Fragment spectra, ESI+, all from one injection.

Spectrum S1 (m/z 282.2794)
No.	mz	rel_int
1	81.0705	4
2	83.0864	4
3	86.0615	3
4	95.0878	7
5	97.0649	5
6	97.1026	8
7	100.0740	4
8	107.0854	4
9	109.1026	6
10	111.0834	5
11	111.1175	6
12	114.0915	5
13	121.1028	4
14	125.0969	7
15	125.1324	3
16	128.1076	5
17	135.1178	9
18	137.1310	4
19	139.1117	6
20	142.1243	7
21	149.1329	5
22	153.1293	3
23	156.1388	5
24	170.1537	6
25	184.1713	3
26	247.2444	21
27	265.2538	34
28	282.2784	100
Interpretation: A weak lead: FA 18:1 amide, C18H35NO, [M+H]+. It comes off at 354 s.
Annotated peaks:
- 81.0705 C6H9+
- 83.0864 C6H11+
- 97.0649 C6H9O+
- 107.0854 C8H11+
- 111.1175 C8H15+
- 114.0915 C6H12NO+
- 125.0969 C8H13O+
- 125.1324 C9H17+
- 128.1076 C7H14NO+
- 135.1178 C10H15+
- 139.1117 C9H15O+
- 149.1329 C11H17+
- 156.1388 C9H18NO+
- 170.1537 C10H20NO+
- 184.1713 C11H22NO+ (C7H14 lost)
- 265.2538 C18H33O+ (NH3 lost)
- 282.2784 C18H36NO+ precursor

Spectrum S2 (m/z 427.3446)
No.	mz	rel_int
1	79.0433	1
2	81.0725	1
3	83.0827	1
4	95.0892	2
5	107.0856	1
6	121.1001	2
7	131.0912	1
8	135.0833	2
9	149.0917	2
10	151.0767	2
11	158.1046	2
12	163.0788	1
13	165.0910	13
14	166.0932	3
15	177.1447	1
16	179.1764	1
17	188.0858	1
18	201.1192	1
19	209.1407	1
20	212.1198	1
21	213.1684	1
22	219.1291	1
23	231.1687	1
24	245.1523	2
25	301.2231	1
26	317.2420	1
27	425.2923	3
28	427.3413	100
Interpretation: By mass alone: 151.0767 C9H11O2+, 149.0917 C5H13N2O3+, 107.0856 C8H11+. It comes off at 354 s.

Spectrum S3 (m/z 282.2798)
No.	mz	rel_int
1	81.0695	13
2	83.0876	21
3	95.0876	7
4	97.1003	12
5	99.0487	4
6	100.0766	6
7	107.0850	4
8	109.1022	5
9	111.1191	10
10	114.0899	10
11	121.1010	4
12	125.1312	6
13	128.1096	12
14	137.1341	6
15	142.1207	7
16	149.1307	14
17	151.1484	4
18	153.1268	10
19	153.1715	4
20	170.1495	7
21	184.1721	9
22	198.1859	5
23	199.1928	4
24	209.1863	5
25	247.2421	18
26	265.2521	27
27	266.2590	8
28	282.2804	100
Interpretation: Composition C18H36NO+; not identified further. A better scan would help confirm this. It comes off at 355 s.

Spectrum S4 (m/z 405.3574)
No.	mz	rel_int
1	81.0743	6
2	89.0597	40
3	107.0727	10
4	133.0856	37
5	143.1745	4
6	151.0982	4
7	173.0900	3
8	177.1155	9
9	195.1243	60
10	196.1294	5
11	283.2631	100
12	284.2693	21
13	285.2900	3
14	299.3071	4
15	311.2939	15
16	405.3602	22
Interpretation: Composition C23H49O5+; not identified further. Likely class: Organooxygen compounds. A better scan would help confirm this. It comes off at 361 s.
Annotated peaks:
- 195.1243 C8H19O5+
- 311.2939 C20H39O2+ (C3H10O3 lost)
- 405.3602 C23H49O5+ precursor

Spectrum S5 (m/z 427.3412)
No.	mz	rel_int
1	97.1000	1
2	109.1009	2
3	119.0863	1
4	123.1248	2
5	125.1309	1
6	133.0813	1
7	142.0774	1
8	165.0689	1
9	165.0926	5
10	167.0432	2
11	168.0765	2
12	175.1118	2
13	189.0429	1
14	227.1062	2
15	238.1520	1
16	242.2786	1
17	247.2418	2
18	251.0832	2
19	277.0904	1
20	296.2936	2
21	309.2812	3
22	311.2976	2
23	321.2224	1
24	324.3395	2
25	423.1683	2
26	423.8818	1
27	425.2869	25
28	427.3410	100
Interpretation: Tentative composition C23H48NaO5+. This ion alone may not settle the call. It comes off at 361 s.

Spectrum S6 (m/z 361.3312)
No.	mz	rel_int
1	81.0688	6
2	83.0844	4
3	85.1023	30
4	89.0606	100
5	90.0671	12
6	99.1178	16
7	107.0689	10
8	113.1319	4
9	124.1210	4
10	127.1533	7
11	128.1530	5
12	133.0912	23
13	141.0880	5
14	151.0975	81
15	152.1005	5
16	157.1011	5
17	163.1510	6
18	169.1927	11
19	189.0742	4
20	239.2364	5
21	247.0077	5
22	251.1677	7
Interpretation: [M+H]+ of C21H44O4; probably 2-[2-(2-pentadecoxyethoxy)ethoxy]ethanol, CCCCCCCCCCCCCCCOCCOCCOCCO or a near isomer. Likely class: Organooxygen compounds. It comes off at 368 s.
Structure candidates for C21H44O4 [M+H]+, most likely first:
- 2-[2-(2-pentadecoxyethoxy)ethoxy]ethanol, CCCCCCCCCCCCCCCOCCOCCOCCO, p=0.72
- none of these, p=0.28
Annotated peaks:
- 85.1023 C6H13+
- 99.1178 C7H15+
- 113.1319 C8H17+
- 151.0975 C6H15O4+

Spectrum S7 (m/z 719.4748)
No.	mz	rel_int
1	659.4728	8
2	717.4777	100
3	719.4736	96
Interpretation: Tentative composition C36H70NaO12+. What was isolated is the M+2 isotope of that ion. It comes off at 372 s.

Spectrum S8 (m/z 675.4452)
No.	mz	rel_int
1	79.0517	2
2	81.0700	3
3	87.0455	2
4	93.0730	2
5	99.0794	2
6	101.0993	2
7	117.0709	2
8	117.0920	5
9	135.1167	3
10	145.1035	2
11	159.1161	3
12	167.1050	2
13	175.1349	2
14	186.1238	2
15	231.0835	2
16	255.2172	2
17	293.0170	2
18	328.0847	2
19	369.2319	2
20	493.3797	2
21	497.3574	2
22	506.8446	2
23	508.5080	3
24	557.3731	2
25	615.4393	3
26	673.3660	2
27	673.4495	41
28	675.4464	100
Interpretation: By mass alone: 135.1167 C10H15+, 117.0920 C6H13O2+, 81.0700 C6H9+. It comes off at 379 s.

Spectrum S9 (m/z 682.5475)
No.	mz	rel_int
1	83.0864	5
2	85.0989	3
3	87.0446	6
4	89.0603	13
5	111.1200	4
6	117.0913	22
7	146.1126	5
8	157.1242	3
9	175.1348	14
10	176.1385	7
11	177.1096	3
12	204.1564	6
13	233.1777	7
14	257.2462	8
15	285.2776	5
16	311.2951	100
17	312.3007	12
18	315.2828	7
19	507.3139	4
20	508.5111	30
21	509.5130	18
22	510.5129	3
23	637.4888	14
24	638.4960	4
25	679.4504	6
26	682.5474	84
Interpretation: Tentative composition C36H76NO10+. A better scan would help confirm this. It comes off at 379 s.
Annotated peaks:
- 83.0864 C6H11+
- 87.0446 C4H7O2+
- 117.0913 C6H13O2+
- 311.2951 C20H39O2+
- 508.5111 C33H66NO2+
- 637.4888 C34H69O10+ (C2H7N lost)
- 682.5474 C36H76NO10+ precursor

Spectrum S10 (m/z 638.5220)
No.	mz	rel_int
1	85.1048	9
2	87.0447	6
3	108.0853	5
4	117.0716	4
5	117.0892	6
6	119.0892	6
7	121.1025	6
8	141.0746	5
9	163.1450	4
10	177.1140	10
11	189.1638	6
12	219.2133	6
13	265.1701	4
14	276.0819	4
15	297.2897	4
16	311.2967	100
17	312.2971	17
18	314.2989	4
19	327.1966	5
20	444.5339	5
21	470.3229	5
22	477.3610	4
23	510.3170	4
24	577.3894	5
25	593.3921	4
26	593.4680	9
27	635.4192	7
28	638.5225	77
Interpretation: Tentative composition C34H72NO9+. A better scan would help confirm this. It comes off at 384 s.
Annotated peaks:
- 87.0447 C4H7O2+
- 121.1025 C9H13+
- 189.1638 C14H21+
- 311.2967 C20H39O2+
- 593.4680 C32H65O9+ (C2H7N lost)
- 638.5225 C34H72NO9+ precursor

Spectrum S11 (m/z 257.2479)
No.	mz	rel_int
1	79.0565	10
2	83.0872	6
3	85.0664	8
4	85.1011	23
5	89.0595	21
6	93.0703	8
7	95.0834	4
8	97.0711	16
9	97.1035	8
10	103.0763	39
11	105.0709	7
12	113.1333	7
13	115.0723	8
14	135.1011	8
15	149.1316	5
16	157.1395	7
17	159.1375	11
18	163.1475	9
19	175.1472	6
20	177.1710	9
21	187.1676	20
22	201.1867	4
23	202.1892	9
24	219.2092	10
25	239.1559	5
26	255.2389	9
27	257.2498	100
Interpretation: C16H33O2+; most likely C16H32O2 as [M+H]+. No structure assigned. It comes off at 389 s.

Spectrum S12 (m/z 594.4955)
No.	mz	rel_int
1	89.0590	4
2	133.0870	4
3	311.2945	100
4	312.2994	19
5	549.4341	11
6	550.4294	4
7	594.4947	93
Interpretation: Tentatively CCCCCCCCCCCCCCCCCC(=O)OCCOCCOCCOCCOCCOCCOCC or a related isomer (C32H64O8, [M+NH4]+). Likely class: Fatty Acyls. It comes off at 389 s.
Structure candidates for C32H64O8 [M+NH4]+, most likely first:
- CCCCCCCCCCCCCCCCCC(=O)OCCOCCOCCOCCOCCOCCOCC, p=0.60
- CCCCCCCCC=CCCCCCCCCOCCOCCOCCOCCOCCOCCOCCO, p=0.05
- none of these, p=0.35
Annotated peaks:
- 311.2945 C20H39O2+
- 549.4341 C30H61O8+ (C2H7N lost)
- 594.4947 C32H68NO8+ precursor

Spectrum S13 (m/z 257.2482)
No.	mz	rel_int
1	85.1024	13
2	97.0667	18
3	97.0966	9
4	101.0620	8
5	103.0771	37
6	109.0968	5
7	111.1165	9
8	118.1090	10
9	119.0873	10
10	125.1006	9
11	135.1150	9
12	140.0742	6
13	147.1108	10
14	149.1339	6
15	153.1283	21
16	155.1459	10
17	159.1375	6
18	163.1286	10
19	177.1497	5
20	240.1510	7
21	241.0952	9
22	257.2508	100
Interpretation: By mass alone: 111.1165 C8H15+, 85.1024 C6H13+. It comes off at 390 s.

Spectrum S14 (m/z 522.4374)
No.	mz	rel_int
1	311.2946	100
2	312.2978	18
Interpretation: Composition C28H60NO7+; not identified further. Some main peaks are unassigned, so the spectrum may be mixed. It comes off at 392 s.

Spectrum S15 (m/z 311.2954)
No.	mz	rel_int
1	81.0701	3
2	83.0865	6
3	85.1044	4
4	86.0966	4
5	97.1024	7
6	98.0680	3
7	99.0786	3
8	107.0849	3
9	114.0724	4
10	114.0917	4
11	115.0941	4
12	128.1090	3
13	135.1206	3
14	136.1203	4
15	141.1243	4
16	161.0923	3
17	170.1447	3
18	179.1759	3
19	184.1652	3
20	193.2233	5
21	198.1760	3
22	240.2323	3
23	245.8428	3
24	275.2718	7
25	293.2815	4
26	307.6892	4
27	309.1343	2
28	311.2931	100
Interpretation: By mass alone: 97.1024 C7H13+, 86.0966 C5H12N+, 83.0865 C6H11+, 81.0701 C6H9+. Commonly read as 86.0966 (leucine or isoleucine immonium), though other structures fit. It comes off at 396 s.

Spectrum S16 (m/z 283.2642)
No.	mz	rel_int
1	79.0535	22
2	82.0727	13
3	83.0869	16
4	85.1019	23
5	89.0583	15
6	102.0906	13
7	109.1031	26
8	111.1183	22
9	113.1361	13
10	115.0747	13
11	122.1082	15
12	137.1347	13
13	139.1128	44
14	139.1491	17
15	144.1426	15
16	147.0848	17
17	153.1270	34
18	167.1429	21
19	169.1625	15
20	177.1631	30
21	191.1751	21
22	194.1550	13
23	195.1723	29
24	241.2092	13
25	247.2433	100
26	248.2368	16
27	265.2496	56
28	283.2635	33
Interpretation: Composition C18H35O2+; not identified further. It comes off at 397 s.

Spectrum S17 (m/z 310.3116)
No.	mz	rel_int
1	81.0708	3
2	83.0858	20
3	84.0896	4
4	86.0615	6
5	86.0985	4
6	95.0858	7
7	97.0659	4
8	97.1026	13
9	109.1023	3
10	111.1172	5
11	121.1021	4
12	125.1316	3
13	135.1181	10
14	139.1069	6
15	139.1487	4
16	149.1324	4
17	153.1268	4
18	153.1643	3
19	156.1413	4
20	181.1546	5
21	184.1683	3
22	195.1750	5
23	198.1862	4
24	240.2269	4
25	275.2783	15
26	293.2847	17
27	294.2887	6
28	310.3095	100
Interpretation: Probably FA 20:1 amide, C20H39NO, as [M+H]+. It comes off at 398 s.

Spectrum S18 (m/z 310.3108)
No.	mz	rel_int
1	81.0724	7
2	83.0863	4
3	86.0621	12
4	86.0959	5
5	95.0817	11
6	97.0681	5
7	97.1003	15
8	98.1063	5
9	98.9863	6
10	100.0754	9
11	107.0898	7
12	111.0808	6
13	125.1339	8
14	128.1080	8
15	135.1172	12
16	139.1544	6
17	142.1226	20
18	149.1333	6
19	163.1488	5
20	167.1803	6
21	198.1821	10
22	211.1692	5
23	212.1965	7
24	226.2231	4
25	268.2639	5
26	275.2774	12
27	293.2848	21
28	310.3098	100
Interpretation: Probably FA 20:1 amide, C20H39NO, as [M+H]+. It comes off at 399 s.

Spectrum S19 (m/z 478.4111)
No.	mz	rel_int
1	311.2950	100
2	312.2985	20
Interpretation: Composition C26H56NO6+; not identified further. Some main peaks are unassigned, so the spectrum may be mixed. It comes off at 400 s.

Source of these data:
Sample origin: Homo sapiens
Acquired on: maXis
This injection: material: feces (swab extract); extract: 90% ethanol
Study: AMG 500 09202016
Tags: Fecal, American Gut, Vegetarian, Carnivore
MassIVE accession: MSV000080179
